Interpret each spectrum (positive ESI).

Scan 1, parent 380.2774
289.2522 Th, 25 (C20H33O+ loss of H6NNaO3)
271.2419 Th, 26
238.1415 Th, 10 (C11H21NNaO3+)
223.1502 Th, 15
222.1466 Th, 100 (C11H21NNaO2+)
220.1309 Th, 6 (C11H19NNaO2+)
208.1310 Th, 27 (C10H19NNaO2+)
205.1956 Th, 7 (C15H25+)
193.1437 Th, 26 (C9H21O4+)
178.1202 Th, 22 (C9H17NNaO+)
173.1324 Th, 6 (C13H17+)
164.1046 Th, 25 (C8H15NNaO+)
159.1171 Th, 7 (C12H15+)
150.0890 Th, 27 (C7H13NNaO+)
149.1325 Th, 5
145.1013 Th, 8 (C11H13+)
145.0428 Th, 6
136.0734 Th, 20 (C6H11NNaO+)
135.1168 Th, 14
133.1013 Th, 6 (C10H13+)
131.0855 Th, 8 (C10H11+)
123.1168 Th, 6
122.0576 Th, 7 (C5H9NNaO+)
121.1012 Th, 18
109.1012 Th, 10 (C8H13+)
108.0420 Th, 16 (C4H7NNaO+)
107.0856 Th, 11 (C8H11+)
105.0700 Th, 5 (C8H9+)
97.1013 Th, 6 (C7H13+)
95.0856 Th, 19 (C7H11+)
94.0264 Th, 70 (C3H5NNaO+)
93.0699 Th, 14 (C7H9+)
83.0857 Th, 7 (C6H11+)
81.0701 Th, 17 (C6H9+)
81.0187 Th, 90 (CH5O4+)
79.0545 Th, 6 (C6H7+)
Result: Ion C20H39NNaO4+, likely [M+Na]+ of C20H39NO4; structure open. Eluted at 434 s.

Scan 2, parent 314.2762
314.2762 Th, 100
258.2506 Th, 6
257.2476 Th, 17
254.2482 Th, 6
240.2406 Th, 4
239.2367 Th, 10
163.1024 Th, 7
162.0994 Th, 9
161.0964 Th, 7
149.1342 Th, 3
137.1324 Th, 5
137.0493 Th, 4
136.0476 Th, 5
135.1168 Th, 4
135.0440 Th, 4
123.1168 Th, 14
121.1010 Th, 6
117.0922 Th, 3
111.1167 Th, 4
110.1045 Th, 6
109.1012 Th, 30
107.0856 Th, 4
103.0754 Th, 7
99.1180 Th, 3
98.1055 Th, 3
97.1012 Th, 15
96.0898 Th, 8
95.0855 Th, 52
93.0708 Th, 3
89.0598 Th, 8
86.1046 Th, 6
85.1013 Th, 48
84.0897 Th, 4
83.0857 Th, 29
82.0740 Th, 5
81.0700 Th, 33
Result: Ion C19H37O3+, likely [M+H]+ of C19H36O3; structure open. The selected precursor is its M+1 isotope peak. Eluted at 436 s.

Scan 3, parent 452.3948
240.1523 Th, 10
239.1489 Th, 81 (C10H23O6+)
195.1227 Th, 5 (C8H19O5+)
177.1122 Th, 11
151.0965 Th, 7 (C6H15O4+)
134.0893 Th, 5
133.0859 Th, 73
90.0631 Th, 4
89.0598 Th, 100
85.0285 Th, 4 (C4H5O2+)
Result: [M+NH4]+ of C24H50O6; probably CCCCCCCCCCCCCCOCCOCCOCCOCCOCCO or a near isomer. Class: Organooxygen compounds. Eluted at 436 s.
Ranked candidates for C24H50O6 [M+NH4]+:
CCCCCCCCCCCCCCOCCOCCOCCOCCOCCO 74%
not listed 26%

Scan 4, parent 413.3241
413.3240 Th, 100 (C22H46NaO5+ precursor)
217.1052 Th, 1
135.0805 Th, 1 (C9H11O+)
133.0648 Th, 1
119.0856 Th, 22 (C9H11+)
85.0285 Th, 4 (C4H5O2+)
Result: Tentatively 2-[2-[2-(2-tetradecoxyethoxy)ethoxy]ethoxy]ethanol, CCCCCCCCCCCCCCOCCOCCOCCOCCO or a related isomer (C22H46O5, [M+Na]+). Class: Organooxygen compounds. Another ion of the same compound would help confirm this. Eluted at 438 s.

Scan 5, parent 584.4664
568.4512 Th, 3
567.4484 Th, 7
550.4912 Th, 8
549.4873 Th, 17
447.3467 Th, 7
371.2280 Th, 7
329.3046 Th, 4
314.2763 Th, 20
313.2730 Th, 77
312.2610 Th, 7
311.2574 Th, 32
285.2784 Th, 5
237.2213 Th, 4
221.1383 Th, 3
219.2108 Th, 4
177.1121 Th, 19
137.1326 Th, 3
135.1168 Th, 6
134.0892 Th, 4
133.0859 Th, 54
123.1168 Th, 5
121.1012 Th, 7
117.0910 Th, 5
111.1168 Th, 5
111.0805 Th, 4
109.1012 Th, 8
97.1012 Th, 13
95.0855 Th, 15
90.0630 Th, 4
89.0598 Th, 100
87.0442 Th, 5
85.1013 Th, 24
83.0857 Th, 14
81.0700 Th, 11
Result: Small ions: 111.1168 C8H15+, 109.1012 C8H13+, 97.1012 C7H13+, 95.0855 C7H11+, 89.0598 C4H9O2+, 87.0442 C4H7O2+, 85.1013 C6H13+, 83.0857 C6H11+, 81.0700 C6H9+. Eluted at 438 s.

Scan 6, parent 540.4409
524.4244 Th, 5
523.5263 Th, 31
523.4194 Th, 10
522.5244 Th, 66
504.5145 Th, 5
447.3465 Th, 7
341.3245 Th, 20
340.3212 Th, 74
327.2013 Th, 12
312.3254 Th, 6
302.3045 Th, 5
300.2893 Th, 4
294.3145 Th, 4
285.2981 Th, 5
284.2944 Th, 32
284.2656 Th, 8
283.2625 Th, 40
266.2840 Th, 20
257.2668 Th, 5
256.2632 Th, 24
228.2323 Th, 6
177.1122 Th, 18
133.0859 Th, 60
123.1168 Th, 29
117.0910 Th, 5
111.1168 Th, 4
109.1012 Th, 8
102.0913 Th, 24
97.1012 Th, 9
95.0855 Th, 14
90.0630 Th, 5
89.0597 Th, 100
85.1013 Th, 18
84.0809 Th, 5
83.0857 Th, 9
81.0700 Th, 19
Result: Small ions: 109.1012 C8H13+, 97.1012 C7H13+, 95.0855 C7H11+, 89.0597 C4H9O2+, 85.1013 C6H13+, 84.0809 C5H10N+, 83.0857 C6H11+, 81.0700 C6H9+. Eluted at 439 s.

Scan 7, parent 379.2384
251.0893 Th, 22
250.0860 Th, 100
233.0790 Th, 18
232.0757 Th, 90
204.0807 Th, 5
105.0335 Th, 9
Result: [M+NH4]+ of C24H27NO2: Octocrylene, CCCCC(CC)COC(=O)C(C#N)=C(c1ccccc1)c1ccccc1. Much of the strong signal is not assigned to this ion. Eluted at 439 s.

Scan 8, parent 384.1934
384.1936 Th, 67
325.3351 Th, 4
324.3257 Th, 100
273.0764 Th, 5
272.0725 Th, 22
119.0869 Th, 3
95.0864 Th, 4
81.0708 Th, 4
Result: Ion formula probably C24H27NNaO2+. This scan alone may not settle the call. Much of the strong signal is not assigned to this ion. Eluted at 439 s.

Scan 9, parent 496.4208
480.3990 Th, 4
479.3957 Th, 15 (C26H55O7+ loss of NH3)
447.3474 Th, 5
285.2784 Th, 5
284.1779 Th, 3
283.1746 Th, 19 (C12H27O7+)
177.1121 Th, 16
134.0893 Th, 4
133.0859 Th, 55
97.1012 Th, 4 (C7H13+)
90.0631 Th, 5
89.0598 Th, 100
85.1013 Th, 14 (C6H13+)
83.0856 Th, 3
Result: Ion C26H58NO7+, likely [M+NH4]+ of C26H54O7; structure open. Eluted at 440 s.
Ranked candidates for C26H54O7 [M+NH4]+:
3,6,9,12,15,18-Hexaoxadotriacontan-1-ol, CCCCCCCCCCCCCCOCCOCCOCCOCCOCCOCCO 30%
CCCCCCCCCCCCC(C)OCCOCCOCCOCCOCCOCCO (in silico) 7%
not listed 63%

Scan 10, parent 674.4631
545.3111 Th, 6 (C31H45O8+)
528.3035 Th, 12
527.3002 Th, 30
490.2515 Th, 6
489.2482 Th, 17 (C27H37O8+)
472.2410 Th, 9
471.2374 Th, 29
434.1891 Th, 7
433.1856 Th, 21 (C23H29O8+)
416.1785 Th, 9
415.1750 Th, 34
379.2480 Th, 4 (C22H35O5+)
324.1883 Th, 18
323.1850 Th, 89 (C18H27O5+)
268.1257 Th, 17
267.1223 Th, 100 (C14H19O5+)
219.1744 Th, 13 (C15H23O+)
164.1151 Th, 4
163.1117 Th, 27 (C11H15O+)
161.0809 Th, 6 (C7H13O4+)
149.0598 Th, 11 (C9H9O2+)
107.0490 Th, 13 (C7H7O+ hydroxybenzyl)
101.0596 Th, 5 (C5H9O2+)
83.0493 Th, 11 (C5H7O+)
Result: Likely CC(C)(C)c1cc(CCC(=O)OCC(CO)(CO)COC(=O)CCc2cc(C(C)(C)C)c(O)c(C(C)(C)C)c2)cc(C(C)(C)C)c1O (C39H60O8, [M+NH4]+). Class: Benzene and substituted derivatives. Eluted at 441 s.
Ranked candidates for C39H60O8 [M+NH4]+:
CC(C)(C)c1cc(CCC(=O)OCC(CO)(CO)COC(=O)CCc2cc(C(C)(C)C)c(O)c(C(C)(C)C)c2)cc(C(C)(C)C)c1O 76%
not listed 24%

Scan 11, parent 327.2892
327.2892 Th, 100 (C20H39O3+ precursor)
311.2573 Th, 1
271.2631 Th, 5 (C17H35O2+ loss of C3H4O)
237.2216 Th, 3 (C16H29O+ loss of C4H10O2)
235.2423 Th, 2 (C17H31+ loss of C3H8O3)
219.2111 Th, 3
186.2219 Th, 2
165.1637 Th, 1
151.1484 Th, 2 (C11H19+)
149.1325 Th, 2
137.1325 Th, 5 (C10H17+)
135.1168 Th, 4
123.1168 Th, 12
121.1011 Th, 5
111.1168 Th, 6 (C8H15+)
110.1047 Th, 3
109.1012 Th, 28 (C8H13+)
107.0856 Th, 2 (C8H11+)
101.0598 Th, 2
98.1045 Th, 2
97.1012 Th, 20 (C7H13+)
97.0648 Th, 2
96.0889 Th, 4
95.0856 Th, 46 (C7H11+)
93.0700 Th, 2 (C7H9+)
85.1013 Th, 16 (C6H13+)
85.0762 Th, 2
85.0650 Th, 2 (C5H9O+)
83.0857 Th, 21 (C6H11+)
82.0734 Th, 2
81.0701 Th, 33 (C6H9+)
79.0545 Th, 2 (C6H7+)
Result: A weak lead: MG 17:0, C20H40O4, [M+H-H2O]+. Eluted at 441 s.

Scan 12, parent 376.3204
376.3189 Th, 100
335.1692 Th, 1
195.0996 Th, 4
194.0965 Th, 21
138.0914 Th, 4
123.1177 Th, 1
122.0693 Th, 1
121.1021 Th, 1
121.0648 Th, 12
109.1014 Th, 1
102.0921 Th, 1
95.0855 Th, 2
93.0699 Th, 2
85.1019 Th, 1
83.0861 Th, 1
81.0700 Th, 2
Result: Ion formula probably C24H42NO2+. This scan alone may not settle the call. Eluted at 442 s.

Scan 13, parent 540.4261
540.4258 Th, 50 (C31H58NO6+ precursor)
523.5279 Th, 8
522.5244 Th, 16
366.3368 Th, 4
341.3245 Th, 26
340.3212 Th, 100 (C21H42NO2+)
300.2891 Th, 3
284.2950 Th, 8 (C18H38NO+)
284.2660 Th, 10
283.2626 Th, 47 (C18H35O2+)
266.2839 Th, 5 (C18H36N+)
256.2632 Th, 6 (C16H34NO+)
124.1202 Th, 4
123.1168 Th, 36
102.0913 Th, 30 (C5H12NO+)
95.0855 Th, 6 (C7H11+)
84.0809 Th, 6 (C5H10N+)
81.0700 Th, 15 (C6H9+)
Result: Ion C31H58NO6+, likely [M+H]+ of C31H57NO6; structure open. Class: Fatty Acyls. Eluted at 443 s.
Ranked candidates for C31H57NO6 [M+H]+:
CCCCCCCCCCCCCCCC(=O)OCCN1C(C)(C)CC(OC(=O)CCC(=O)O)CC1(C)C (in silico) 23%
not listed 77%

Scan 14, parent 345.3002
328.2927 Th, 12
327.3442 Th, 5
327.2892 Th, 42 (C20H39O3+ loss of H2O)
326.3414 Th, 10
271.2630 Th, 4
253.2527 Th, 8 (C17H33O+ loss of C3H8O3)
235.2420 Th, 14 (C17H31+)
179.1795 Th, 3
165.1639 Th, 3
151.1483 Th, 5 (C11H19+)
137.1325 Th, 9 (C10H17+)
123.1168 Th, 23
111.1168 Th, 9 (C8H15+)
110.1046 Th, 6
109.1012 Th, 57 (C8H13+)
97.1012 Th, 31 (C7H13+)
96.0888 Th, 9
95.0856 Th, 100 (C7H11+)
89.0598 Th, 3
85.1013 Th, 11 (C6H13+)
83.0857 Th, 35 (C6H11+)
82.0734 Th, 6
81.0701 Th, 69 (C6H9+)
Result: Ion C20H41O4+, likely [M+H]+ of C20H40O4; structure open. Class: Glycerolipids. Eluted at 444 s.

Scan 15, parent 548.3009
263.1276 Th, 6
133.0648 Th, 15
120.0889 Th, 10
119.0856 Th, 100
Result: Small ions: 119.0856 C9H11+. Tentative formulas, best first: C25H46N3O8S+ 0.23. Eluted at 444 s.

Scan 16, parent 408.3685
392.3463 Th, 9
391.3420 Th, 27 (C22H47O5+ loss of NH3)
264.2728 Th, 3
196.1262 Th, 4
195.1228 Th, 49 (C8H19O5+)
184.0735 Th, 9
177.1124 Th, 10
151.0968 Th, 7 (C6H15O4+)
134.0892 Th, 4
133.0860 Th, 45
107.0703 Th, 9 (C4H11O3+)
97.1013 Th, 4
95.0856 Th, 4 (C7H11+)
90.0632 Th, 4
89.0598 Th, 100
85.1014 Th, 16 (C6H13+)
83.0858 Th, 5 (C6H11+)
81.0702 Th, 3
Result: Tentatively 2-[2-[2-(2-tetradecoxyethoxy)ethoxy]ethoxy]ethanol, CCCCCCCCCCCCCCOCCOCCOCCOCCO or a related isomer (C22H46O5, [M+NH4]+). Class: Organooxygen compounds. Eluted at 445 s.
Ranked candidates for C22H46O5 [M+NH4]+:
2-[2-[2-(2-tetradecoxyethoxy)ethoxy]ethoxy]ethanol, CCCCCCCCCCCCCCOCCOCCOCCOCCO 52%
not listed 48%

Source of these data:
Listed for the study as a whole: Homo sapiens, Propionibacterium acnes
Mass spectrometer: Q Exactive
Preparation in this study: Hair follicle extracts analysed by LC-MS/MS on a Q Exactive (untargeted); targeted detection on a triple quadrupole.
Title: hair follicles propimycin detection
MassIVE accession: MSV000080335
